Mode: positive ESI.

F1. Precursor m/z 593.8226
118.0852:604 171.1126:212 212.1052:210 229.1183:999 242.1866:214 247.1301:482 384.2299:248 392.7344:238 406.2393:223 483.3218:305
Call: Fragments with one fitting formula: 118.0852 C5H12NO2+. No formula scored well. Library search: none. tR 3.3 min.

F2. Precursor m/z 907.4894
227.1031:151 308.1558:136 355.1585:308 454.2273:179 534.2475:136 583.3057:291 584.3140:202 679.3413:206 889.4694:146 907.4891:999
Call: No formula scored well. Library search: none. tR 3.4 min.

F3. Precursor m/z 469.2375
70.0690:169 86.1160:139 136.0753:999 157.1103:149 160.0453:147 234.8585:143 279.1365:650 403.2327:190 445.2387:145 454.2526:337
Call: No formula scored well. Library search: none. tR 3.7 min.

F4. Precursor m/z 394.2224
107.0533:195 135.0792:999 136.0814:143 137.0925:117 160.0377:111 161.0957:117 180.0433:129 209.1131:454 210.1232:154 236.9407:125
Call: Tentative composition C21H32NO6+. This ion alone may not settle the call. tR 4.6 min.

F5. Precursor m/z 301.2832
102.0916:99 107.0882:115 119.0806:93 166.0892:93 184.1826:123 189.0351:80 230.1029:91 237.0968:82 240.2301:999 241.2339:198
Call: Tentative composition C17H37N2O2+. tR 5.6 min.

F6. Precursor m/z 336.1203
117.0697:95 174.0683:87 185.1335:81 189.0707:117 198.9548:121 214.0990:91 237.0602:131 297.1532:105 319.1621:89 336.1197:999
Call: Composition C18H19NNaO4+; not identified further. This scan alone may not settle the call. tR 6.0 min.

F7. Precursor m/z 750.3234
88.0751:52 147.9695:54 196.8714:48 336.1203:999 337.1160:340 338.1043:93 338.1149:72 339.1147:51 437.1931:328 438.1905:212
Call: Fragments with one fitting formula: 88.0751 C4H10NO+. Candidate ion formulas, none certain: C40H52N3O7S2+, score 0.24. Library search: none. tR 6.0 min.

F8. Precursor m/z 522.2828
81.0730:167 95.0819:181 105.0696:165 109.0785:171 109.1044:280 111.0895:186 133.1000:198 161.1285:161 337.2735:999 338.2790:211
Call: A weak lead: LPS 18:2, C24H44NO9P, [M+H]+. tR 6.4 min.

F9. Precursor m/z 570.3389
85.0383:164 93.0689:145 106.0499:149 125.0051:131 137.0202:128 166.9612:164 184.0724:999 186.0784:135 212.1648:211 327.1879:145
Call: Fragments with one fitting formula: 106.0499 C3H8NO3+. No formula scored well. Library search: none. tR 6.4 min.

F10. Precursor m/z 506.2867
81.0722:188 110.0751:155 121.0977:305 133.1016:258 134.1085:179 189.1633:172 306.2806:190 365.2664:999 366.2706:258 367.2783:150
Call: Tentative composition C24H45NO8P+. tR 6.7 min.

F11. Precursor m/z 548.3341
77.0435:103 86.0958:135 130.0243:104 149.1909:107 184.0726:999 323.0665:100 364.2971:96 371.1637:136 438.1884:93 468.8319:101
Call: Tentative composition C27H51NO8P+. (p = 0.86). tR 6.8 min.
Annotated peaks: 86.0958: C5H12N+; 184.0726: C5H15NO4P+; 364.2971: C19H43NO3P+ loss of C8H8O5

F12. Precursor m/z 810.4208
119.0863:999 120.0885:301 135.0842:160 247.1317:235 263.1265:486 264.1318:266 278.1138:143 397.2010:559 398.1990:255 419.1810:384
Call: Fragments with one fitting formula: 119.0863 C9H11+. No formula scored well. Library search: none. tR 7.2 min.

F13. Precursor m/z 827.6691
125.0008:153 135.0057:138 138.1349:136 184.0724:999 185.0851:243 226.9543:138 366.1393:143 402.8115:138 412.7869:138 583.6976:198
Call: Tentative composition C47H92N2O7P+. This scan alone may not settle the call. tR 9.3 min.

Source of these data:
Species: Homo sapiens
Mass spectrometer: maXis
Study design: Cross-sectional and some longitudinal sputum samples from adult patients were profiled by untargeted LC-MS/MS to relate sputum metabolome to disease severity and microbiome. Samples were extracted with ethyl acetate/methanol and with ethanol.
Material: mouth rinse
Method: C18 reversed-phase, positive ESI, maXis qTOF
Dataset: Cross Sectional CF Sputum Samples
